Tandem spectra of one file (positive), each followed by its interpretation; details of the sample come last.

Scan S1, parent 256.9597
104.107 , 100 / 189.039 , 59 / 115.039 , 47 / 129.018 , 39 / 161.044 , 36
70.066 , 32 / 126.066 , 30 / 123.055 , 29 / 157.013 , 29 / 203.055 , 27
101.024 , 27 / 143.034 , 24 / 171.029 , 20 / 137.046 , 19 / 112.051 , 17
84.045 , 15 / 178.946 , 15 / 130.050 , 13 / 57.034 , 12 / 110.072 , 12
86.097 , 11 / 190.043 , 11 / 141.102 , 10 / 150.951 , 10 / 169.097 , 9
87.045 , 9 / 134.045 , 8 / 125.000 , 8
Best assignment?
Low-mass fragments fit 101.024 C4H5O3+. Eluted at 0.3 min.

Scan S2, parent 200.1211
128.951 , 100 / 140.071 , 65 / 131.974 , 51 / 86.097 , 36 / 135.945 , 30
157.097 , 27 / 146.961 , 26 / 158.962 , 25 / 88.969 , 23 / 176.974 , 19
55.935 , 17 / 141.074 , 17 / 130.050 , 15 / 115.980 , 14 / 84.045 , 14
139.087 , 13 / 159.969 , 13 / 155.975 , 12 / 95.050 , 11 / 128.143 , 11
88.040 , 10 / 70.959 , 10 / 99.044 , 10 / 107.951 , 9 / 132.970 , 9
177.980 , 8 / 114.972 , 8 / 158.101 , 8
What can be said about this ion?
Low-mass fragments fit 86.097 C5H12N+. Eluted at 0.5 min.

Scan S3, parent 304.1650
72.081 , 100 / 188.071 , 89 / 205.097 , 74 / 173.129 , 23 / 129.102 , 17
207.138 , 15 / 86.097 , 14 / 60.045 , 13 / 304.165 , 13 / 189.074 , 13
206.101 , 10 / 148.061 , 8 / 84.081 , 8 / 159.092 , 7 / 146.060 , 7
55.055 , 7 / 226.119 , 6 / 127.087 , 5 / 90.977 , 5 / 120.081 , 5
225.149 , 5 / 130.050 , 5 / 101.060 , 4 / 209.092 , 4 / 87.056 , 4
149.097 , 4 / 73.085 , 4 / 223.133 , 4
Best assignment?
Tentatively Val-trp, CC(C)C(N)C(=O)NC(Cc1c[nH]c2ccccc12)C(=O)O or a related isomer (C16H21N3O3, [M+H]+). Likely class: Carboxylic acids and derivatives. Estimated probability 0.60. Eluted at 2.3 min.
Ranked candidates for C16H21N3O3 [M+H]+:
  Val-trp, CC(C)C(N)C(=O)NC(Cc1c[nH]c2ccccc12)C(=O)O 60%
  2-(2-aminopentanoylamino)-3-(1H-indol-3-yl)propanoic acid, CCCC(N)C(=O)NC(Cc1c[nH]c2ccccc12)C(=O)O 4%
  something else 36%
Peaks:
  55.055: C4H7+
  60.045: C2H6NO+
  72.081: C4H10N+
  84.081: C5H10N+
  86.097: C5H12N+
  87.056: C3H7N2O+
  101.060: C5H9O2+
  120.081: C8H10N+
  127.087: C6H11N2O+
  129.102: C6H13N2O+
  130.050: C5H8NO3+
  146.060: C9H8NO+
  159.092: C10H11N2+
  173.129: C8H17N2O2+
  188.071: C11H10NO2+
  205.097: C11H13N2O2+ (C5H9NO lost)
  207.138: C13H19O2+ (C3H3N3O lost)
  209.092: C10H13N2O3+ (C6H9N lost)
  226.119: C10H16N3O3+ (C6H6 lost)
  304.165: C16H22N3O3+ (precursor)

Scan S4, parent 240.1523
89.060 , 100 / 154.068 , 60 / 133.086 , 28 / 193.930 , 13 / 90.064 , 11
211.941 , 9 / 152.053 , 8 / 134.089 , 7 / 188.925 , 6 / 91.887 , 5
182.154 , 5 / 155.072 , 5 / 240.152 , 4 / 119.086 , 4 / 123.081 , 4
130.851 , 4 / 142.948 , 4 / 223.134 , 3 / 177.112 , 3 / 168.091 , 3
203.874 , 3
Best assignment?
Ion C10H23O6+, likely [M+H]+ of C10H22O6; structure open. The selected precursor is its M+1 isotope peak. Estimated probability 0.86. Eluted at 1.0 min.

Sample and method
Sample origin: Homo sapiens
Mass spectrometer: Q Exactive
Study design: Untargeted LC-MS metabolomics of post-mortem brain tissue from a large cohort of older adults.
This injection: material: brain tissue
Study: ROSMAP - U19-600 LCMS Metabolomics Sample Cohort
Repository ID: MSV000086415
